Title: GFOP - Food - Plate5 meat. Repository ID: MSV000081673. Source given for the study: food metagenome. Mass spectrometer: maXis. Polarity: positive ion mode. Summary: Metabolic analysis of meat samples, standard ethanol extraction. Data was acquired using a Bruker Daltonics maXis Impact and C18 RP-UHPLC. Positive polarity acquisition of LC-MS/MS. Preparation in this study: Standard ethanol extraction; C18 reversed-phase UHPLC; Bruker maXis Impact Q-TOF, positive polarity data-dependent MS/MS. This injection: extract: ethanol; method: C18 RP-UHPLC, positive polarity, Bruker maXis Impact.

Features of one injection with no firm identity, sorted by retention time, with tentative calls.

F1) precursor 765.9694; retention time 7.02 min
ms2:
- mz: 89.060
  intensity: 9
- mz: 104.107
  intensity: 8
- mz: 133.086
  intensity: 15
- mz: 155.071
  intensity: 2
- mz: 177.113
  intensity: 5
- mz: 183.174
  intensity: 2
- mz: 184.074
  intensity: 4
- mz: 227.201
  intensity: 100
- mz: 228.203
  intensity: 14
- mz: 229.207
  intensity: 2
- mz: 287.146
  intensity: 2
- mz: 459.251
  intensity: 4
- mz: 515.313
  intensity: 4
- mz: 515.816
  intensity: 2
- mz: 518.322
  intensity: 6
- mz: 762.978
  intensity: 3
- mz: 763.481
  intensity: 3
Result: By mass alone: 104.107 C5H14NO+, 89.060 C4H9O2+. No formula scored well. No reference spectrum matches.

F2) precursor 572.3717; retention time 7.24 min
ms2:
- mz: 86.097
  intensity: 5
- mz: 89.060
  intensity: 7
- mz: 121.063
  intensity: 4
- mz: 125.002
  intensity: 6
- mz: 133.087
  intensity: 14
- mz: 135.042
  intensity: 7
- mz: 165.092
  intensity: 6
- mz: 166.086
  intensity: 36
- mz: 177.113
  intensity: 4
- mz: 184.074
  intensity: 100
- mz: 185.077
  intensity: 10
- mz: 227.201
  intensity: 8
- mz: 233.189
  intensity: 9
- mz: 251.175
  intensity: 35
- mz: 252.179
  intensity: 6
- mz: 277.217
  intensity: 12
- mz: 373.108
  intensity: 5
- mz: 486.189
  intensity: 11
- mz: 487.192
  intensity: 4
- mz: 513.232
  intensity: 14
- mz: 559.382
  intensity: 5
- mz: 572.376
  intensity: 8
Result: C30H55NO7P+; most likely C30H54NO7P as [M+H]+. No structure assigned. Likely class: Glycerophospholipids.
Peak assignments: 572.376: C30H55NO7P+ (precursor); 277.217: C18H29O2+; 227.201: C14H27O2+; 184.074: C5H15NO4P+; 166.086: C9H12NO2+; 165.092: C10H13O2+; 86.097: C5H12N+

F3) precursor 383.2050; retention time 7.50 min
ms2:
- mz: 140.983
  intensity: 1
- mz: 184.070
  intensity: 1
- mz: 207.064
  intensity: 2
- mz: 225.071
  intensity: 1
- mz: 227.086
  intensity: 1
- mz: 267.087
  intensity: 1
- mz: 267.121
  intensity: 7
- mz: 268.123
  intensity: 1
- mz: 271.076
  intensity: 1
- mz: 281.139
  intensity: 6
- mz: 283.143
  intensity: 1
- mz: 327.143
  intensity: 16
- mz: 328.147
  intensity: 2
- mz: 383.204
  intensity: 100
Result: The ion is C18H32NaO7+.

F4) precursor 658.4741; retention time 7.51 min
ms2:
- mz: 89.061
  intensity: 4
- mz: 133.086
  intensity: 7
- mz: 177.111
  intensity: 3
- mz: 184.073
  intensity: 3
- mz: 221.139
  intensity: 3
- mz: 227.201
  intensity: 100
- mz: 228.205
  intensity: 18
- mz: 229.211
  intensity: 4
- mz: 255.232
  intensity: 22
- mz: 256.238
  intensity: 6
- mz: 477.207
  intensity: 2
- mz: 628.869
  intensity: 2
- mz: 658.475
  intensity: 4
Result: [M+NH4]+ of C32H64O12; probably CCCCCCCCCCCC(=O)OCCOCCOCCOCCOCCOCCOCCOCCOCCOCCO or a near isomer. Likely class: Fatty Acyls.
Structure candidates for C32H64O12 [M+NH4]+, most likely first: CCCCCCCCCCCC(=O)OCCOCCOCCOCCOCCOCCOCCOCCOCCOCCO: 73%; something else: 27%
Peak assignments: 658.475: C32H68NO12+ (precursor); 255.232: C16H31O2+; 227.201: C14H27O2+

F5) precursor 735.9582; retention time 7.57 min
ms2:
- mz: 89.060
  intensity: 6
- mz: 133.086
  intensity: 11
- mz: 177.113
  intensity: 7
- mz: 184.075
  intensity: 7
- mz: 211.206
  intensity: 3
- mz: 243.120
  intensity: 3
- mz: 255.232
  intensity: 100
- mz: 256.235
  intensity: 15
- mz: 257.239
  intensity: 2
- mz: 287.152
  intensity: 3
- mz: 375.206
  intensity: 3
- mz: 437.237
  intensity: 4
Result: By mass alone: 89.060 C4H9O2+. No formula scored well. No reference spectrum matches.

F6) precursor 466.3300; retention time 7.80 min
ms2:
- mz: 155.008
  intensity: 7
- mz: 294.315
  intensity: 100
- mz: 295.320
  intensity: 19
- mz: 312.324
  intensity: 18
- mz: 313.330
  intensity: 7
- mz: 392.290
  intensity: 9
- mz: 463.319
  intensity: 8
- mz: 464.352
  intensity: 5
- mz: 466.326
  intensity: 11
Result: A weak lead: LPE O-18:1, C23H48NO6P, [M+H]+. Another ion of the same compound would help confirm this.
Peak assignments: 466.326: C23H49NO6P+ (precursor); 294.315: C20H40N+

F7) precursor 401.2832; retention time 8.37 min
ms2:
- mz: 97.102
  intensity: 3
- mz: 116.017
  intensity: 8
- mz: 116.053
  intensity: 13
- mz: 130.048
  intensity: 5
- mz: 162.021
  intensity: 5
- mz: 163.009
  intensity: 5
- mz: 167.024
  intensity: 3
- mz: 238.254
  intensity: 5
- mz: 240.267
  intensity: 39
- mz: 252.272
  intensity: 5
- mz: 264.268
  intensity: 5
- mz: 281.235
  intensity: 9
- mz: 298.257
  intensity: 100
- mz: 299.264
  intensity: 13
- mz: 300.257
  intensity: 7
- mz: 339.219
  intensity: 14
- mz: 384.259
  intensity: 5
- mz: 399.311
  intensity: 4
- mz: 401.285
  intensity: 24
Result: C21H41N2O3S+; most likely C21H40N2O3S as [M+H]+. No structure assigned. Likely class: Carboxylic acids and derivatives.
Structure candidates for C21H40N2O3S [M+H]+, most likely first: CCCCCCCCCCCCCCCC1NC(C(=O)NCC(=O)O)CS1 (in silico): 18%; something else: 82%
Peak assignments: 401.285: C21H41N2O3S+ (precursor); 298.257: C18H36NS+; 264.268: C18H34N+; 238.254: C16H32N+; 116.053: C5H10NS+; 116.017: C4H6NOS+

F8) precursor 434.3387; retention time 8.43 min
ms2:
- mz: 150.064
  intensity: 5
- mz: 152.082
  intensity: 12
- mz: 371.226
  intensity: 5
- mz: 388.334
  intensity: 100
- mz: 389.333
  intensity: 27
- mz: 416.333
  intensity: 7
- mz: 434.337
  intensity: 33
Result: C25H44N3O3+; most likely C25H43N3O3 as [M+H]+. No structure assigned.
Peak assignments: 434.337: C25H44N3O3+ (precursor); 388.334: C24H42N3O+ loss of CH2O2; 152.082: C7H10N3O+

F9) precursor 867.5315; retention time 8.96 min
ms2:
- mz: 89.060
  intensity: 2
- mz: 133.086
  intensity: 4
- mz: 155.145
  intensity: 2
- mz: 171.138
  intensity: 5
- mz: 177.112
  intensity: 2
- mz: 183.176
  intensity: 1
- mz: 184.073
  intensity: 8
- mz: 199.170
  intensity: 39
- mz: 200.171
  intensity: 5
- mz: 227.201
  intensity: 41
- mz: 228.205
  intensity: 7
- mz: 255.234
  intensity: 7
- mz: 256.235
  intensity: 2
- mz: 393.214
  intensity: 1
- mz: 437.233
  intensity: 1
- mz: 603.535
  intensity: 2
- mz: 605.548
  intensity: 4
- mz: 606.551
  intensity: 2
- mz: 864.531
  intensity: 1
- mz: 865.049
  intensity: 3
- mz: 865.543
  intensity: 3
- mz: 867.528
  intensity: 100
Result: By mass alone: 171.138 C10H19O2+, 89.060 C4H9O2+. No formula scored well. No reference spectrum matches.

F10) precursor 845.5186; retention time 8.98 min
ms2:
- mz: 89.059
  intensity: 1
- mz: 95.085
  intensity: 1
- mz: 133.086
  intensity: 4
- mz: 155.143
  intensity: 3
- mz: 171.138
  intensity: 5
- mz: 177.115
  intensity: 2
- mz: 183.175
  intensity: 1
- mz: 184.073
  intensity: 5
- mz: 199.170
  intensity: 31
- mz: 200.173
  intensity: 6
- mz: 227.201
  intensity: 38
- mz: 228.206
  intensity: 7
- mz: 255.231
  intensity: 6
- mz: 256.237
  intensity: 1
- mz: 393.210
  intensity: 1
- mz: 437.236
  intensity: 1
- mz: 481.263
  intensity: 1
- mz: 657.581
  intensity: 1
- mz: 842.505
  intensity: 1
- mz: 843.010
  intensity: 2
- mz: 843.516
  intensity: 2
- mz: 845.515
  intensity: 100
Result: By mass alone: 171.138 C10H19O2+, 155.143 C10H19O+. No formula scored well. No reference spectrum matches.

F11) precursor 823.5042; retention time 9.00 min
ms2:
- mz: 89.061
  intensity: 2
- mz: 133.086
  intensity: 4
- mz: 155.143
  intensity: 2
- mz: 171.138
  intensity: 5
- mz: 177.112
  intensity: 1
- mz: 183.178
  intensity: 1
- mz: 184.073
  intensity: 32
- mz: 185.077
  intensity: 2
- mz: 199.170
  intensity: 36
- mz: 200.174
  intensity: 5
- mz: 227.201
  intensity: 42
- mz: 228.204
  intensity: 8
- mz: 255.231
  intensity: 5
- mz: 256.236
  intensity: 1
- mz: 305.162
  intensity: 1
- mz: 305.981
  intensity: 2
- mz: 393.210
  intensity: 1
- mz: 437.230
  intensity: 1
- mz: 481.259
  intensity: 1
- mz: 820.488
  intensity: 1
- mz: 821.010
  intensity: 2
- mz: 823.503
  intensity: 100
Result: By mass alone: 171.138 C10H19O2+. No formula scored well. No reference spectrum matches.

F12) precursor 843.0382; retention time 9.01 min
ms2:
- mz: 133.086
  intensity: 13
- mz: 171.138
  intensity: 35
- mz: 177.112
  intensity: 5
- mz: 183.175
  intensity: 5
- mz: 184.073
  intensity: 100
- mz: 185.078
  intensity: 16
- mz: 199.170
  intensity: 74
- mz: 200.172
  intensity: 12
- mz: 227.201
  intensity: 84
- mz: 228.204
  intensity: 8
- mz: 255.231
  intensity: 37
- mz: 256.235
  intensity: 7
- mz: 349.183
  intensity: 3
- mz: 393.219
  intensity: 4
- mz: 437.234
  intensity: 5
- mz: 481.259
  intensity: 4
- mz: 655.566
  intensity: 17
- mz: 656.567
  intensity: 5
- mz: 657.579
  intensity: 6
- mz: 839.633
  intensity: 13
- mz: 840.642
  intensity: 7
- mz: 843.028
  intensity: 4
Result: By mass alone: 171.138 C10H19O2+. No formula scored well. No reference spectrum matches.

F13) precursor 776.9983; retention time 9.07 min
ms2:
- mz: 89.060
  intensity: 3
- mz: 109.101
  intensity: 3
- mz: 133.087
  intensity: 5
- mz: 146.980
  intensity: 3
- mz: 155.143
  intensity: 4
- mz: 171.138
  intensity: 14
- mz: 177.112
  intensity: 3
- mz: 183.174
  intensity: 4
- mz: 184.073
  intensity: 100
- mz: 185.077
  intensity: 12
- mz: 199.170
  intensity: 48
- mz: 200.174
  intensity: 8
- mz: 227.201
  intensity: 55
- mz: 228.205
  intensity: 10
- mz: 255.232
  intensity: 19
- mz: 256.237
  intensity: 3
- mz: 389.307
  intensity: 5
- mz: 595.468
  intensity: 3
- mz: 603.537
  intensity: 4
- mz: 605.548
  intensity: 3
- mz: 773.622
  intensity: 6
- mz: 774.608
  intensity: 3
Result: By mass alone: 171.138 C10H19O2+. No formula scored well. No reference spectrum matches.

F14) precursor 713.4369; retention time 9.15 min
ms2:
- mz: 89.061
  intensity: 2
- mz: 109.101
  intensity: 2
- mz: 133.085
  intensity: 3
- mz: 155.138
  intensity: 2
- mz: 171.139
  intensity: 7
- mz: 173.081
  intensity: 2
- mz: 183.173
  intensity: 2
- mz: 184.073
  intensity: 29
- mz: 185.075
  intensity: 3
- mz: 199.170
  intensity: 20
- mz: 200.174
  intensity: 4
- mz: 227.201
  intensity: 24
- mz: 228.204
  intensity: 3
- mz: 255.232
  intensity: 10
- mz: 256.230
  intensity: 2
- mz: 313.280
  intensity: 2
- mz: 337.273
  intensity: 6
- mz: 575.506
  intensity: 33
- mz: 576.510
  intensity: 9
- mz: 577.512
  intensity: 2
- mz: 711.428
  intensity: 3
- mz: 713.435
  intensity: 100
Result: By mass alone: 171.139 C10H19O2+, 109.101 C8H13+. No formula scored well. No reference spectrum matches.

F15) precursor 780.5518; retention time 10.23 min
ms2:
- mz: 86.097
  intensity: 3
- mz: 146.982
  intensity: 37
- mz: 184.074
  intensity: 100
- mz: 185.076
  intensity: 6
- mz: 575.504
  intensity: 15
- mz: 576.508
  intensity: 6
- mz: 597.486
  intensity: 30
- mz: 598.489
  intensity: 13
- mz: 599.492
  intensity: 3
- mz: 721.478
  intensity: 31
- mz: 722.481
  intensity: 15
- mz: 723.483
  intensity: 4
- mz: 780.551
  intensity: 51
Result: Tentative composition C42H80NNaO8P+. Likely class: Glycerophospholipids.
Peak assignments: 780.551: C42H80NNaO8P+ (precursor); 721.478: C39H71NaO8P+ loss of C3H9N; 575.504: C37H67O4+; 146.982: C2H5NaO4P+

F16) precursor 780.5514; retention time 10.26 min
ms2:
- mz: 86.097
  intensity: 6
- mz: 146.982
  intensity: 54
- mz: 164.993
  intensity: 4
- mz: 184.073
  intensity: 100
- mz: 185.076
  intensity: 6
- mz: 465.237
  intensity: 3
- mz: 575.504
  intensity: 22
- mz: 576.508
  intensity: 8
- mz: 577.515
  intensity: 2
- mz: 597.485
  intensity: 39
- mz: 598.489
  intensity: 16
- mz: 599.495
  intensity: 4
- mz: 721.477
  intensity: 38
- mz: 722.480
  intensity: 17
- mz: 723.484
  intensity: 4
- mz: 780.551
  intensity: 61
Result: Tentative composition C42H80NNaO8P+. Likely class: Glycerophospholipids.
Peak assignments: 780.551: C42H80NNaO8P+ (precursor); 721.477: C39H71NaO8P+ loss of C3H9N; 575.504: C37H67O4+; 146.982: C2H5NaO4P+; 86.097: C5H12N+

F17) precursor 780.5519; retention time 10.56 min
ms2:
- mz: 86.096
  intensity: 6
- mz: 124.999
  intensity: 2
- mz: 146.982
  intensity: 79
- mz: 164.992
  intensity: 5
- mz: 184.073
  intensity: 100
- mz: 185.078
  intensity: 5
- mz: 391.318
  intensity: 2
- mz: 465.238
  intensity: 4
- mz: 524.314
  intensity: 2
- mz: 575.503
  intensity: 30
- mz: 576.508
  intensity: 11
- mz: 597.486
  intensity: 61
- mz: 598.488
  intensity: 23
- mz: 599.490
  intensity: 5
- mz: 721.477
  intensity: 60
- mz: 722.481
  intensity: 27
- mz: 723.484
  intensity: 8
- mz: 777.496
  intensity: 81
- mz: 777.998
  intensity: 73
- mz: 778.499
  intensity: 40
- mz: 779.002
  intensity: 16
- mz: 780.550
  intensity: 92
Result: Tentative composition C42H80NNaO8P+. Likely class: Glycerophospholipids.
Peak assignments: 780.550: C42H80NNaO8P+ (precursor); 721.477: C39H71NaO8P+ loss of C3H9N; 164.992: C2H7NaO5P+; 146.982: C2H5NaO4P+; 86.096: C5H12N+

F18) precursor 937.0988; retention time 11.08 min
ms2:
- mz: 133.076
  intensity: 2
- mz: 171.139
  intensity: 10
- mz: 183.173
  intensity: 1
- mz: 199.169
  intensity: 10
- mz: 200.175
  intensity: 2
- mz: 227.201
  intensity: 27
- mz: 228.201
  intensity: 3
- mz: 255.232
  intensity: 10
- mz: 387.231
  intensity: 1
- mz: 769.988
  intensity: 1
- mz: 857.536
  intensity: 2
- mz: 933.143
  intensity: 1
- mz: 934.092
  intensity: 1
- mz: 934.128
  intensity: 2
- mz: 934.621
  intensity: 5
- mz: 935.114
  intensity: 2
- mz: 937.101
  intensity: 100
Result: By mass alone: 171.139 C10H19O2+. No formula scored well. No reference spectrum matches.

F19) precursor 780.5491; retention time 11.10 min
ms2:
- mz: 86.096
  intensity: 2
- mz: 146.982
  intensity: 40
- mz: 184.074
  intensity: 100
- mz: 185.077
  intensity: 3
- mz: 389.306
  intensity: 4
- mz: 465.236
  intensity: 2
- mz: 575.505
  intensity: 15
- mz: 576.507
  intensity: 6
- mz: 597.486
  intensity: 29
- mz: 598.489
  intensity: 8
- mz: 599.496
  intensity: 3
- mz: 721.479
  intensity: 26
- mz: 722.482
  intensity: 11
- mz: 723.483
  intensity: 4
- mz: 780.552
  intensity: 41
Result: Tentative composition C42H80NNaO8P+. Likely class: Glycerophospholipids.
Peak assignments: 780.552: C42H80NNaO8P+ (precursor); 721.479: C39H71NaO8P+ loss of C3H9N; 575.505: C37H67O4+; 389.306: C25H41O3+; 146.982: C2H5NaO4P+

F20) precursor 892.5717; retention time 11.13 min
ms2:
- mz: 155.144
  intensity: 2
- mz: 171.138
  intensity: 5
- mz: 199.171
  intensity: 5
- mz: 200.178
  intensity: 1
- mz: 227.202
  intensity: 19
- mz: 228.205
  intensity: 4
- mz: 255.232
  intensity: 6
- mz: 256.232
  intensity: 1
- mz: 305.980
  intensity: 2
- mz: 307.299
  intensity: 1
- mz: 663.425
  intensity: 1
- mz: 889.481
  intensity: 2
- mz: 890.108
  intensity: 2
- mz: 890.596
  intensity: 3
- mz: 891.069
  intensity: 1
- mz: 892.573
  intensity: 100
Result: By mass alone: 171.138 C10H19O2+, 155.144 C10H19O+. No formula scored well. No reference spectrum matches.

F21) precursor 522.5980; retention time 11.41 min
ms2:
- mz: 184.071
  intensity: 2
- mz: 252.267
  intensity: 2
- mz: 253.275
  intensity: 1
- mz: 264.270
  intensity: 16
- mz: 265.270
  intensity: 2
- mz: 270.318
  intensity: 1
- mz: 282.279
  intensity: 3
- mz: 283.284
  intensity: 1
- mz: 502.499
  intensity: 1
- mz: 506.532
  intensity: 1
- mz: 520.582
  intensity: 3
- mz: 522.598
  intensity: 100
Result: The ion is C36H76N+. This scan alone may not settle the call.

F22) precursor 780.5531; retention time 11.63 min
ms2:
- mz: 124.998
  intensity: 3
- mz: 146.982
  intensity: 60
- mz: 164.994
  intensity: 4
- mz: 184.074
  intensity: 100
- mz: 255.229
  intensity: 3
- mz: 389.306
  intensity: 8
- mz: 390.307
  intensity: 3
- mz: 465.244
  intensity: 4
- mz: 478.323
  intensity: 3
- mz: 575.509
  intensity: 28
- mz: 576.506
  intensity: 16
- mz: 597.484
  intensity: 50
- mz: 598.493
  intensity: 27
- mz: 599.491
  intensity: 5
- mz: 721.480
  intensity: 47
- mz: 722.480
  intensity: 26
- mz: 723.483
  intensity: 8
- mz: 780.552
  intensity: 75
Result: Tentative composition C42H80NNaO8P+. Likely class: Glycerophospholipids.
Peak assignments: 780.552: C42H80NNaO8P+ (precursor); 721.480: C39H71NaO8P+ loss of C3H9N; 598.493: C33H70NNaO4P+; 575.509: C40H65NO+•; 389.306: C25H41O3+; 146.982: C2H5NaO4P+
